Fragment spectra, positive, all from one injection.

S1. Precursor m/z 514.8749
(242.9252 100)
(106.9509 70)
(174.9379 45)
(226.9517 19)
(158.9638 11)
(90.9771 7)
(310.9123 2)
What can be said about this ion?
Likely inorganic or metal-containing ion. Confidence 0.80. RT 1.8 min.

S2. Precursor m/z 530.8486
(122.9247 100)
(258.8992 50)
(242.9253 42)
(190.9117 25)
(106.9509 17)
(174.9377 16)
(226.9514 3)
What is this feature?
Likely inorganic or metal-containing ion. Confidence 0.80. RT 1.8 min.

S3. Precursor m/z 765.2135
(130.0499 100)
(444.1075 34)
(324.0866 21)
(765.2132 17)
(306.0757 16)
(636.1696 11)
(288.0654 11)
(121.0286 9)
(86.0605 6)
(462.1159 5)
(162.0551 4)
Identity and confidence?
Best ion formula, uncertain: C33H40NaO19+. The selected precursor is its M+2 isotope peak. RT 4.3 min.

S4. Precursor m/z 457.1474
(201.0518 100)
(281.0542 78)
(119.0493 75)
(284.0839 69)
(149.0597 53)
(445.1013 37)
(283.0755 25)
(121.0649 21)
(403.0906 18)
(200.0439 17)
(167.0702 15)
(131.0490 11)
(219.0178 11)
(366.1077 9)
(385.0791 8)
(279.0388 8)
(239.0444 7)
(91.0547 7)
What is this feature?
Best ion formula, uncertain: C22H26NaO9+. This ion alone may not settle the call. Confidence 0.85. RT 1.9 min.

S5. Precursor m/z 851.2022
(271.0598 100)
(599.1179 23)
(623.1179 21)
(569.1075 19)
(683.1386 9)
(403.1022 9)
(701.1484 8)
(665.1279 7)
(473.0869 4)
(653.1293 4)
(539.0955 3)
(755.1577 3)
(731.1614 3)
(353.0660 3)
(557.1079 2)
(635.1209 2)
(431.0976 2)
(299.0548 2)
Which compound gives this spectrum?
Ion C41H39O20+, likely [M+H]+ of C41H38O20; structure open. Confidence 0.75. RT 4.2 min.

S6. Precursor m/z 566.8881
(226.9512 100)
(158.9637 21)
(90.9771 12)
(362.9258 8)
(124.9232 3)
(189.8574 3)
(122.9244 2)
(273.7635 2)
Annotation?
Likely inorganic or metal-containing ion. Confidence 0.80. RT 1.8 min.

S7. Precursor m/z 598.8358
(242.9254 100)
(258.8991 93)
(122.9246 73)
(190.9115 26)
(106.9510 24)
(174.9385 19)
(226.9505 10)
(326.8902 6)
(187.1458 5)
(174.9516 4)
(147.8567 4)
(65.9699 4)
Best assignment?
Likely inorganic or metal-containing ion. Confidence 0.80. RT 1.8 min.

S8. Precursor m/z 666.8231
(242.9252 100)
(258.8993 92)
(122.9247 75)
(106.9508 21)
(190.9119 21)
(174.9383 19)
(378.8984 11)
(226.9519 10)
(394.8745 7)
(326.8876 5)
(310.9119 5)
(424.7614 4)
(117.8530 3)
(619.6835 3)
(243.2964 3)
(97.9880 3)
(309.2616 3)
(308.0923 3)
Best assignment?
Likely inorganic or metal-containing ion. Confidence 0.80. RT 1.8 min.

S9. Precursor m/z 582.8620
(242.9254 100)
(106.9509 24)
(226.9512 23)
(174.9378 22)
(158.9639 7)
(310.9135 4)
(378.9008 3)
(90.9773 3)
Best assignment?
Likely inorganic or metal-containing ion. Confidence 0.80. RT 1.8 min.

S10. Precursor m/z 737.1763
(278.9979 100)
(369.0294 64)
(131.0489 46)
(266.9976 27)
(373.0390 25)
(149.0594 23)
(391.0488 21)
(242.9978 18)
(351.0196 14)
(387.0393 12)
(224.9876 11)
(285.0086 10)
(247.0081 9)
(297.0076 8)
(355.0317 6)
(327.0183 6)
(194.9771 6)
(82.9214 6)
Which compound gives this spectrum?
Candidate ion formulas, none certain: C22H42O25P+ (97% of fragment height). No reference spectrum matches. RT 2.3 min.

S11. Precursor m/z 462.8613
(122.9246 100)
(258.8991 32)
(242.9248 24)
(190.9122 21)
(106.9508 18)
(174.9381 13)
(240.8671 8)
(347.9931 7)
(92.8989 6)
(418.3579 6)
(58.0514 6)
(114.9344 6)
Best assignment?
Likely inorganic or metal-containing ion. Confidence 0.80. RT 1.8 min.

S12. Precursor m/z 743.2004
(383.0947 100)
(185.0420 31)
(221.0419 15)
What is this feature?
Best ion formula, uncertain: C30H40NaO20+. Confidence 0.90. RT 3.4 min.

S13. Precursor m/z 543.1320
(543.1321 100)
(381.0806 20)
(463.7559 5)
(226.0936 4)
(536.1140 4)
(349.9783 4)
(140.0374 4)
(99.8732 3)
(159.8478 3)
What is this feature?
Neutral losses: C6H10O5 to 381.0806. Ion formula C21H28NaO15+; adduct and structure open. This scan alone may not settle the call. RT 1.8 min.

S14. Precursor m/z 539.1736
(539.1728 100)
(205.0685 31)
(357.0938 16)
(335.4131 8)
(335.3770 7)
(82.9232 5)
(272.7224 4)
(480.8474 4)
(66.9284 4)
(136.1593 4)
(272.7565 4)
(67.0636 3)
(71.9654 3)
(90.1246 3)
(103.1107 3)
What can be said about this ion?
Best ion formula, uncertain: C23H32NaO13+. RT 3.8 min.

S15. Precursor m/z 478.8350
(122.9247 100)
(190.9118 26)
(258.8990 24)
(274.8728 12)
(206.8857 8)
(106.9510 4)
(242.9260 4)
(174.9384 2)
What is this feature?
Likely inorganic or metal-containing ion. Confidence 0.80. RT 1.8 min.

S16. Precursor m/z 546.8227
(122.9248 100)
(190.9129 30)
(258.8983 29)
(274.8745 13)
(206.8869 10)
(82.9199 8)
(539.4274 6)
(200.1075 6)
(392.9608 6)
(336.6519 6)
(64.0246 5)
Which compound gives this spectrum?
Likely inorganic or metal-containing ion. Confidence 0.80. RT 1.8 min.

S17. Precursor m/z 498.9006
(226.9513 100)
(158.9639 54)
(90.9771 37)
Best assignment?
Probably not a sample metabolite as such: salt cluster ion, C7H3O10F6Na6+. Confidence 0.96. RT 1.8 min.

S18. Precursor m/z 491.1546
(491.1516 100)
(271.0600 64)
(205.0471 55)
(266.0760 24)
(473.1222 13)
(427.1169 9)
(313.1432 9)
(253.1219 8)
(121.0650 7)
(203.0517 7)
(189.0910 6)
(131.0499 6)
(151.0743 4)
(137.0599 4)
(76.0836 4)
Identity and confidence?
Best ion formula, uncertain: C22H28NaO11+. This scan alone may not settle the call. Confidence 0.73. RT 4.1 min.

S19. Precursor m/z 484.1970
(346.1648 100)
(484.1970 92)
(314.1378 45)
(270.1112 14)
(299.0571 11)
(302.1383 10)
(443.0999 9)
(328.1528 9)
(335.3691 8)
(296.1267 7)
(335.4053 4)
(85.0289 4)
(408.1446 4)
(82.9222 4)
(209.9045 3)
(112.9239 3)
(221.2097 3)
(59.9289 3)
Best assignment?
Best ion formula, uncertain: C26H30NO8+. Confidence 0.66. RT 3.9 min.

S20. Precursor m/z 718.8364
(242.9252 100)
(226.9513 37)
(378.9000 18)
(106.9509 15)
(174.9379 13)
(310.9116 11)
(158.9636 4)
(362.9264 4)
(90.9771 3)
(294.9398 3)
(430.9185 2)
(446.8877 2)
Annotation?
Probably not a sample metabolite as such: salt cluster ion, C10H10O20Na10K+. Confidence 0.83. RT 1.8 min.

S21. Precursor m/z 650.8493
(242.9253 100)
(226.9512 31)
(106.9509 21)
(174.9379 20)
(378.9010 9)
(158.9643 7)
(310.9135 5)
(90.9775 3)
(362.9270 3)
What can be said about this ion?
Likely inorganic or metal-containing ion. Confidence 0.80. RT 1.8 min.

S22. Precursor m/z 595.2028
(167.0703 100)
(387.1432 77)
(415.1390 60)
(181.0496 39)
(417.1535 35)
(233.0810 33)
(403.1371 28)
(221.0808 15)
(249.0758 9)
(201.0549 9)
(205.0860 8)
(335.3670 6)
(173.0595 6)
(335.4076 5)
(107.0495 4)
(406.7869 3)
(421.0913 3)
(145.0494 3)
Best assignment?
Neutral losses: C6H12O6 to 415.1390. Tentatively COc1cc(C2OCC3(O)C(c4cc(OC)c(OC5OC(CO)C(O)C(O)C5O)c(OC)c4)OCC23O)cc(OC)c1O or a related isomer (C28H36O15, [M+H-H2O]+). Class: Lignan glycosides. Confidence 0.51. RT 4.0 min.

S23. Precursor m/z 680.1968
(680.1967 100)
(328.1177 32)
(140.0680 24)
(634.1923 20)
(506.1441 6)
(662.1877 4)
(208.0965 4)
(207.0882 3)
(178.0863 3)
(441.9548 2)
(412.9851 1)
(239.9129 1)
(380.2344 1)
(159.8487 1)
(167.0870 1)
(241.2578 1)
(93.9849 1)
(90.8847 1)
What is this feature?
Neutral losses: H2O to 662.1877, CH2O2 to 634.1923. Best ion formula, uncertain: C34H34NO14+. Confidence 0.65. RT 4.2 min.

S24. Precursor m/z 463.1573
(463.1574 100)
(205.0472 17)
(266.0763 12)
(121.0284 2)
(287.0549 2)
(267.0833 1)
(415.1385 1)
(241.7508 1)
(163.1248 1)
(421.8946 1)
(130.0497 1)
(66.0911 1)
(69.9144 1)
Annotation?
Tentatively COc1cc(C(O)C(CO)Oc2c(OC)cc(C(O)C(O)CO)cc2OC)ccc1O (C21H28O10, [M+Na]+). Confidence 0.59. RT 3.6 min.
Structure candidates for C21H28O10 [M+Na]+, most likely first: 59% COc1cc(C(O)C(CO)Oc2c(OC)cc(C(O)C(O)CO)cc2OC)ccc1O | 41% other

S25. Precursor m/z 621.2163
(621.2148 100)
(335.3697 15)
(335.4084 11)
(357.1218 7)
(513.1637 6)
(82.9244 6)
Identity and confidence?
Best ion formula, uncertain: C28H38NaO14+. This scan alone may not settle the call. RT 3.8 min.

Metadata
Species: Vitex agnus-castus
Instrument: Orbitrap Fusion
Study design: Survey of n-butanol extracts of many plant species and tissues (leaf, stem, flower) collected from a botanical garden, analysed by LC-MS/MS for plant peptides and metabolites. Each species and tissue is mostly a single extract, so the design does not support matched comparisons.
Setting: botanical garden, adult live plants
Material: stem
Title: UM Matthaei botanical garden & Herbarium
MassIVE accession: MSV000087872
